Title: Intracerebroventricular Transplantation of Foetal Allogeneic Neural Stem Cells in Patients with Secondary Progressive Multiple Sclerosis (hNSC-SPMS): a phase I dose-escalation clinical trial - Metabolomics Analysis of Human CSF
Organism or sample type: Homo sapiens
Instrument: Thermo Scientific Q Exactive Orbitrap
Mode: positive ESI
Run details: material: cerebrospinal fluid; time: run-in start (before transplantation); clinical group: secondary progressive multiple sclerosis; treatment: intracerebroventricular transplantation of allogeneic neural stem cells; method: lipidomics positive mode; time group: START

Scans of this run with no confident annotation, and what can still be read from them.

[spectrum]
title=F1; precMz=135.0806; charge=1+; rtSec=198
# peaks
50.7432|7
107.0496|67 = C7H7O+ (C2H4 lost)
135.0807|100 = C9H11O+ (precursor)
Result: The ion is C9H11O+. This scan alone may not settle the call.
Ranked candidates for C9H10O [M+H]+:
  Chavicol, C=CCc1ccc(O)cc1: 12%
  nona-1,3,5,6,8-pentaen-4-ol, C=CC=C=CC(O)=CC=C: 6%
  2-allylphenol, C=CCc1ccccc1O: 5%
  something else: 77%

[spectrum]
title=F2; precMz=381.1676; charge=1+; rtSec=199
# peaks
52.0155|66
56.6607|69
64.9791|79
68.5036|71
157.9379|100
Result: The ion is C21H26NaO5+. Another ion of the same compound would help confirm this. Much of the strong signal is not assigned to this ion.

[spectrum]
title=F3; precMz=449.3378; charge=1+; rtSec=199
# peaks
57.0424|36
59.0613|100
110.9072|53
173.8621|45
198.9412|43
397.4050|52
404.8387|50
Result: Best ion formula, uncertain: C26H45N2O4+. Much of the strong signal is not assigned to this ion.

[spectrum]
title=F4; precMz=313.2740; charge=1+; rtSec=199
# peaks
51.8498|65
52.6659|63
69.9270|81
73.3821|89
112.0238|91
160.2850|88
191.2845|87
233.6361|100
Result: Best ion formula, uncertain: C19H37O3+. This scan alone may not settle the call. Much of the strong signal is not assigned to this ion.

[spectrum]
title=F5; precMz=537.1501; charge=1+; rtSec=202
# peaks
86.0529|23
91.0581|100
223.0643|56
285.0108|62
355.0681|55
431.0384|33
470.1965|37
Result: Reads as siloxane background ion.

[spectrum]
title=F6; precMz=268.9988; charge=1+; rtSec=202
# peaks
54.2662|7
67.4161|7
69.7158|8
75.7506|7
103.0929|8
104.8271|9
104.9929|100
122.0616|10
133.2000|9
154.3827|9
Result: Reads as salt cluster ion (C6H9O6Na4+). This scan alone may not settle the call.

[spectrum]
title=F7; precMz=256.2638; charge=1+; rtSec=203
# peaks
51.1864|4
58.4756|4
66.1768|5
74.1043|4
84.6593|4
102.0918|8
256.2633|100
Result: The ion is C16H34NO+. This scan alone may not settle the call.

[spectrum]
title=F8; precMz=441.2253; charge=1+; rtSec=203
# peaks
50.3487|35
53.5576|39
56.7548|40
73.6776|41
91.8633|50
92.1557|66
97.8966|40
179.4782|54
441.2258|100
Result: Best ion formula, uncertain: C24H34NaO6+. Another ion of the same compound would help confirm this. Much of the strong signal is not assigned to this ion.

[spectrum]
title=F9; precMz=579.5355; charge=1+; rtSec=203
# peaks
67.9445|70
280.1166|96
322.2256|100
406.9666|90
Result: Best ion formula, uncertain: C37H71O4+. This scan alone may not settle the call. Much of the strong signal is not assigned to this ion.

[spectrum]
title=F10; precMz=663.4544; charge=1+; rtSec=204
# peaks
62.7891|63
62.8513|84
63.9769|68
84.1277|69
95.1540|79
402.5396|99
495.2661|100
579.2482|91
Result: Best ion formula, uncertain: C42H64O4P+. Much of the strong signal is not assigned to this ion.

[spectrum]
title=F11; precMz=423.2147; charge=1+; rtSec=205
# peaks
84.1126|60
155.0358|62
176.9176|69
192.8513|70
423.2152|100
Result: The ion is C24H32NaO5+. Another ion of the same compound would help confirm this. Much of the strong signal is not assigned to this ion.

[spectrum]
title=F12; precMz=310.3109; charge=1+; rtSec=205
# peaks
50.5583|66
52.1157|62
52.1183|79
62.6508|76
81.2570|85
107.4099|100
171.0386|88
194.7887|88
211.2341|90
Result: Best ion formula, uncertain: C20H40NO+. Much of the strong signal is not assigned to this ion.

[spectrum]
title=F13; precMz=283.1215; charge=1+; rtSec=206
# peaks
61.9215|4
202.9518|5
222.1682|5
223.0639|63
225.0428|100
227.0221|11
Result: Reads as siloxane background ion.

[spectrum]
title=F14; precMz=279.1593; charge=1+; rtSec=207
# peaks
57.0708|5 = C4H9+
71.0864|10 = C5H11+
98.9760|12
116.9861|21
134.9966|27
149.0233|100 = C8H5O3+ (C8H18O lost)
167.0337|6 = C8H7O4+ (C8H16 lost)
176.9839|5
177.0436|13
195.0538|8
Result: Tentatively MEHP, CCCCC(CC)COC(=O)c1ccccc1C(=O)O (C16H22O4, [M+H]+). Class: Benzene and substituted derivatives.
Ranked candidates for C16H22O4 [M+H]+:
  MEHP, CCCCC(CC)COC(=O)c1ccccc1C(=O)O: 55%
  Dibutyl phthalate, CCCCOC(=O)c1ccccc1C(=O)OCCCC: 8%
  Octyl hydrogen phthalate, CCCCCCCCOC(=O)c1ccccc1C(=O)O: 6%
  Diisobutyl phthalate, CC(C)COC(=O)c1ccccc1C(=O)OCC(C)C: 4%
  something else: 27%

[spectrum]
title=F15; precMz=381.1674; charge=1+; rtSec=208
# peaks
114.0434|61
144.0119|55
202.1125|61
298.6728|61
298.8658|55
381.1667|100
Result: The ion is C21H26NaO5+. Another ion of the same compound would help confirm this. Much of the strong signal is not assigned to this ion.

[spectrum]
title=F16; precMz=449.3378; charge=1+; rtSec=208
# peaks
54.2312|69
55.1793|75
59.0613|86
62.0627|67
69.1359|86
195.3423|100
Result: Best ion formula, uncertain: C26H45N2O4+. This scan alone may not settle the call. Much of the strong signal is not assigned to this ion. The spectrum may be mixed.

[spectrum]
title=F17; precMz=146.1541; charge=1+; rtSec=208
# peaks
58.0660|10 = C3H8N+ (C5H12O lost)
86.0970|41 = C5H12N+ (C3H8O lost)
96.0726|10
100.1124|24 = C6H14N+ (C2H6O lost)
104.1074|36 = C5H14NO+ (C3H6 lost)
121.0760|11
146.1539|100 = C8H20NO+ (precursor)
Result: Ion C8H20NO+, likely [M+H]+ of C8H19NO; structure open.
Ranked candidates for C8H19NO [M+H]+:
  N-ethyl-N-propylpropan-1-amine oxide, CCC[N+]([O-])(CC)CCC: 31%
  CCCC[N+](C)([O-])CCC (in silico): 6%
  something else: 63%

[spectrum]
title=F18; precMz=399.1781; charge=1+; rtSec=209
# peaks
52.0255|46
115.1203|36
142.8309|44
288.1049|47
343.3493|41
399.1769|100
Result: The ion is C21H28NaO6+. Another ion of the same compound would help confirm this. Much of the strong signal is not assigned to this ion.

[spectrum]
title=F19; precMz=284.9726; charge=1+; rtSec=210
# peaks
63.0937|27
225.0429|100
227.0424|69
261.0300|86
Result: Reads as siloxane background ion. This scan alone may not settle the call. The spectrum may be mixed.

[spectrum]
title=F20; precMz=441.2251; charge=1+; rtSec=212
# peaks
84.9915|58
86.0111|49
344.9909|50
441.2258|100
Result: The ion is C24H34NaO6+. Another ion of the same compound would help confirm this.

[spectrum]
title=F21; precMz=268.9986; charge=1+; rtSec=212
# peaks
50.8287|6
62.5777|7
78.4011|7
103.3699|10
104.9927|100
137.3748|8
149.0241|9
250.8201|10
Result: Reads as salt cluster ion (C6H9O6Na4+). This scan alone may not settle the call.

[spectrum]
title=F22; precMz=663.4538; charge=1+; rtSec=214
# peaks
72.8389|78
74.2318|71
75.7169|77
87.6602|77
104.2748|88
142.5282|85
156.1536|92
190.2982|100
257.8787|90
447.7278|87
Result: Best ion formula, uncertain: C42H64O4P+. This scan alone may not settle the call. Much of the strong signal is not assigned to this ion.

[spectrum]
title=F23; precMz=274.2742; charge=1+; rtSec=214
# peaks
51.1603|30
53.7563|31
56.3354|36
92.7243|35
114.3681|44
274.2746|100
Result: Best ion formula, uncertain: C16H36NO2+. This scan alone may not settle the call. Much of the strong signal is not assigned to this ion.

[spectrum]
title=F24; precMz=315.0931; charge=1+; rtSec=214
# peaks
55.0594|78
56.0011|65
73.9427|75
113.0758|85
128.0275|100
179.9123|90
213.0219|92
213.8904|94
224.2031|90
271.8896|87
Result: Reads as siloxane background ion. This scan alone may not settle the call.

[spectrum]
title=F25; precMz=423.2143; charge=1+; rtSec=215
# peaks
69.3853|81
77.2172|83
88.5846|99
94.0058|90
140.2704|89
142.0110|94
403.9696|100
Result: The ion is C24H32NaO5+. Another ion of the same compound would help confirm this. Much of the strong signal is not assigned to this ion.

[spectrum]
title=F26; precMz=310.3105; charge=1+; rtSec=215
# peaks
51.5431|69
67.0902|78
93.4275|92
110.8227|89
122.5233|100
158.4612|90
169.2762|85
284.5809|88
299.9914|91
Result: The ion is C20H40NO+. This scan alone may not settle the call. Much of the strong signal is not assigned to this ion.

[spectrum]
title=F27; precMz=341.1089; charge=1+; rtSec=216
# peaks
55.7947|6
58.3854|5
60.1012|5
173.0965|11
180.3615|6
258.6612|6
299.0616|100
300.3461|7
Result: Reads as siloxane background ion. This scan alone may not settle the call.

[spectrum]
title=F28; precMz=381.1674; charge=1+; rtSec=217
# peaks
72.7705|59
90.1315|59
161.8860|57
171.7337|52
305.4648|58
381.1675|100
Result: The ion is C21H26NaO5+. Another ion of the same compound would help confirm this. Much of the strong signal is not assigned to this ion.

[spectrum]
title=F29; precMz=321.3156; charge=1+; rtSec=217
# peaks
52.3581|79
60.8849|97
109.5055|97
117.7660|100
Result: The ion is C22H41O+. Another ion of the same compound would help confirm this. Much of the strong signal is not assigned to this ion.

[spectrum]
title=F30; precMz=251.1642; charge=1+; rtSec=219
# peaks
57.0344|14 = C3H5O+ (C12H18O2 lost)
75.0447|52 = C3H7O2+ (C12H16O lost)
107.0497|13 = C7H7O+ (C8H16O2 lost)
117.0550|13 = C5H9O3+ (C10H14 lost)
117.0911|20 = C6H13O2+ (C9H10O lost)
135.0805|98 = C9H11O+ (C6H12O2 lost)
149.0237|38
167.0555|100
177.1286|16 = C12H17O+ (C3H6O2 lost)
209.1025|19
Result: Best ion formula, uncertain: C15H23O3+.

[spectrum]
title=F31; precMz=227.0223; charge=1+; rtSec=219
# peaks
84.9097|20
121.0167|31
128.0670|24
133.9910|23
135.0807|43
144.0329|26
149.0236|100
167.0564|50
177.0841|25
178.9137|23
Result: Reads as siloxane background ion. This scan alone may not settle the call. The spectrum may be mixed.

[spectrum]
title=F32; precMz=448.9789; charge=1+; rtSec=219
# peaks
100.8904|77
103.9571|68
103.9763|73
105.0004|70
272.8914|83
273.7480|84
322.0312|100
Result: Reads as inorganic or metal-containing ion. The spectrum may be mixed.

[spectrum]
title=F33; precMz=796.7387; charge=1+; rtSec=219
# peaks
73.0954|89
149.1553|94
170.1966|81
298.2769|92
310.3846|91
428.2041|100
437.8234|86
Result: Best ion formula, uncertain: C49H98NO6+. Much of the strong signal is not assigned to this ion.

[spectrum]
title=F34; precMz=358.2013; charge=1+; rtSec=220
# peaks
74.0608|6
91.0580|6
124.1402|6
135.0804|18 = C9H11O+
161.0965|19 = C11H13O+ (C10H15NO3 lost)
169.8416|5
191.1066|100 = C12H15O2+ (piece *C(C)(C)c1ccc(OCC2CO2)cc1)
300.0623|10
354.9564|6
358.1992|6 = C21H28NO4+ (precursor)
Result: [M+NH4]+ of C21H24O4, probably Bisphenol A diglycidyl ether, CC(C)(c1ccc(OCC2CO2)cc1)c1ccc(OCC2CO2)cc1.
Ranked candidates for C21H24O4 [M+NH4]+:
  Bisphenol A diglycidyl ether, CC(C)(c1ccc(OCC2CO2)cc1)c1ccc(OCC2CO2)cc1: 87%
  something else: 13%
